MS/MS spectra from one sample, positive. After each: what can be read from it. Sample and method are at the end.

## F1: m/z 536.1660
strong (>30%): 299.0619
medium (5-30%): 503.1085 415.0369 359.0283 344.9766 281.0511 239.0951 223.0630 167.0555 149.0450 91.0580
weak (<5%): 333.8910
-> Likely siloxane background ion. RT 1.9 min.

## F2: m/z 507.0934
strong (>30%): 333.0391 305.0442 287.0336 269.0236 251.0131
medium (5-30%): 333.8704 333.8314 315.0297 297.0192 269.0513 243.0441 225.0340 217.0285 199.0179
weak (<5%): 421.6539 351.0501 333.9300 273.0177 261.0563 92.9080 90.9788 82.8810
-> Tentative formulas, best first: C26H19O11+, score 0.39. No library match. RT 2.3 min.

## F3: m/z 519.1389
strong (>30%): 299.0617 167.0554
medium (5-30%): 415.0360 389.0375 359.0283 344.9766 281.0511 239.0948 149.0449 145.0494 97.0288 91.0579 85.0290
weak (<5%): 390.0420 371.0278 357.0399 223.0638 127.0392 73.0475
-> Likely siloxane background ion. RT 2.3 min.

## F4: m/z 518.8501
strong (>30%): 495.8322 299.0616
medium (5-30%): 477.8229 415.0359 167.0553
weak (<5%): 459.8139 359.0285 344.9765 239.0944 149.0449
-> Likely siloxane background ion. RT 1.0 min.

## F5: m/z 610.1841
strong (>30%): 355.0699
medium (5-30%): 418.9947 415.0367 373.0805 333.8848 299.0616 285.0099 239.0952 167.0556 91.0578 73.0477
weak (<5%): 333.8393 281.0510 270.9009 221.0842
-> Likely siloxane background ion. RT 1.8 min.

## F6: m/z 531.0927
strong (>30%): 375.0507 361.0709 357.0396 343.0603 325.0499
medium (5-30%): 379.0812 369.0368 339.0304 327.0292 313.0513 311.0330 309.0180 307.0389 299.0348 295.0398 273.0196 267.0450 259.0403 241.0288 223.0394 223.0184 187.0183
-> Tentative formulas, best first: C28H19O11+, score 0.69; C23H24NaO11S+, score 0.08. If C28H19O11+: peaks explained: 379.0812 C21H15O7+, 375.0507 C21H11O7+, 361.0709 C21H13O6+, 343.0603 C21H11O5+. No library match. RT 2.0 min.

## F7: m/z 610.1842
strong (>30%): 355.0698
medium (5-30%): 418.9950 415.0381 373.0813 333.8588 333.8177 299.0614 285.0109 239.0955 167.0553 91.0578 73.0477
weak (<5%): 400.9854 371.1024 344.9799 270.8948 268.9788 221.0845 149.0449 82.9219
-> Likely siloxane background ion. RT 2.6 min.

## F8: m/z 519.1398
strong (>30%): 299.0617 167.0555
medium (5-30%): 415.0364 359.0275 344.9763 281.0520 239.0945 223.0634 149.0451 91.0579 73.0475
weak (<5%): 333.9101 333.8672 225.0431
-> Likely siloxane background ion. RT 1.9 min.

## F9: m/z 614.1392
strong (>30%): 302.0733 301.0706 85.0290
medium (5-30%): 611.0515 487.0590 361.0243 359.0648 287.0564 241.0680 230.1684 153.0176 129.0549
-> By mass alone: 129.0549 C6H9O3+, 85.0290 C4H5O2+. Formula: undetermined. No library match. RT 3.9 min.

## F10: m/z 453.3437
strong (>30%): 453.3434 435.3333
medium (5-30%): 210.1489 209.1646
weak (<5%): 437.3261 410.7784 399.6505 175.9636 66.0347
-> Tentative composition C24H45N4O4+. RT 1.0 min.
Peak formulas, by exact mass: 453.3434 precursor; 437.3261 C24H43N3O4+•; 435.3333 C24H43N4O3+ (H2O lost); 210.1489 C12H20NO2+; 209.1646 C12H21N2O+; 66.0347 C4H4N+
Structure candidates for C24H44N4O4 [M+H]+, most likely first: O=C1CCCCCNC(=O)CCCCCNC(=O)CCCCCNC(=O)CCCCCN1 (42%); O=C1CCCCC(=O)NCCCCCCNC(=O)CCCCC(=O)NCCCCCCN1 (22%); 1,6,15,20-tetrazacyclooctacosane-2,5,16,19-tetrone, O=C1CCC(=O)NCCCCCCCCNC(=O)CCC(=O)NCCCCCCCCN1 (4%); none of these (32%)

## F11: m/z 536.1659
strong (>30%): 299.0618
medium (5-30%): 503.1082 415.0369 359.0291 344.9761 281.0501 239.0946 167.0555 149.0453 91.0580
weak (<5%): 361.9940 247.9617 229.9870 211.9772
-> Likely siloxane background ion. RT 2.3 min.

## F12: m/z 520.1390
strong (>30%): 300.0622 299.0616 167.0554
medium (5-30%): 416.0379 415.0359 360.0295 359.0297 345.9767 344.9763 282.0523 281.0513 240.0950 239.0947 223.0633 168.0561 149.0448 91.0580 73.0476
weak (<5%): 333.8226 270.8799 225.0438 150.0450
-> Likely siloxane background ion. RT 0.3 min.

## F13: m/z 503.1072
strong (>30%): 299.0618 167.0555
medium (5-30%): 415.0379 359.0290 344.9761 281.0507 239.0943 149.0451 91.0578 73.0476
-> Likely siloxane background ion. RT 0.2 min.

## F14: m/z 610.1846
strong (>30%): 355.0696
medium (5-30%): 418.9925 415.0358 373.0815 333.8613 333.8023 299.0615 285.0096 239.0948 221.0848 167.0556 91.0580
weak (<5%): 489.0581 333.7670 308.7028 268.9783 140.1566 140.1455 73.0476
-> Likely siloxane background ion. RT 3.2 min.

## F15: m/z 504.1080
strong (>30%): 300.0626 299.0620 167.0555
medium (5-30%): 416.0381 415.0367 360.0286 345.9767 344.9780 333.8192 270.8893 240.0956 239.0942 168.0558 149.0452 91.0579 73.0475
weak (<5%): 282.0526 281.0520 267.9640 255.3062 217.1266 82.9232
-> Likely siloxane background ion. RT 0.0 min.

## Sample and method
Organism: Rhus copallinum
MS platform: Orbitrap Fusion
Material: flower
Setting: botanical garden, adult live plants
Dataset: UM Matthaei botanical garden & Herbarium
Keywords: Plant peptides
